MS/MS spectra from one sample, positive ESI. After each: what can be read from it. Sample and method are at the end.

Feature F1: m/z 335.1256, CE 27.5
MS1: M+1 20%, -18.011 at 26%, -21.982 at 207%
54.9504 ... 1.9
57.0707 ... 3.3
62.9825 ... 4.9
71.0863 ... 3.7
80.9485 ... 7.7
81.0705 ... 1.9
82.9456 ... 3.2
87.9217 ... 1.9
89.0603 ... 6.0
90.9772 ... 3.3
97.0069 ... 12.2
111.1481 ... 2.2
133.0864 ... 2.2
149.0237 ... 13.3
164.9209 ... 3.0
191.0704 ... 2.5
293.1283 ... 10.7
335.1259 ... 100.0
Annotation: Composition C19H20NaO4+; not identified further. This ion alone may not settle the call. Retention 15.0 min.

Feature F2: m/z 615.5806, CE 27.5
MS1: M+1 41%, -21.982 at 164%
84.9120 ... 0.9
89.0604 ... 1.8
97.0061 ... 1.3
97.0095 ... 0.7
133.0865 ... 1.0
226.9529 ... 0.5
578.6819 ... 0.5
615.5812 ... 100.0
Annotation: Likely CCCCCCCCCCCCCCCCCC(=O)NCCNC(=O)CCCCCCCCCCCCCCCCC or a close isomer (C38H76N2O2, [M+Na]+). Likely class: Fatty Acyls. This ion alone may not settle the call. Estimated probability 0.71. Retention 15.0 min.

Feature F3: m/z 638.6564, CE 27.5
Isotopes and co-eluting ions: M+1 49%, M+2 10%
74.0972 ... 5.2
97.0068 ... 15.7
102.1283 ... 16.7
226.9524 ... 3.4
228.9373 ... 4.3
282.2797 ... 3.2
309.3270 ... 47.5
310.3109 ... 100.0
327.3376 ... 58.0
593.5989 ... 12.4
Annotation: Losses from the precursor: C2H7N to 593.5989. By mass alone: 102.1283 C6H16N+. Tentative formulas, best first: C40H84N3O2+ 0.45. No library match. Retention 15.0 min.

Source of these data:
Organism: Homo sapiens
Acquired on: Thermo Q Exactive Orbitrap
Sample: extract: ACN phase; treatment: adipogenic differentiation cocktail; method: ACN phase; reversed phase C18; positive mode; material: Adipocyte spheroids; time: day 0; strain: TERT-hWA
Dataset: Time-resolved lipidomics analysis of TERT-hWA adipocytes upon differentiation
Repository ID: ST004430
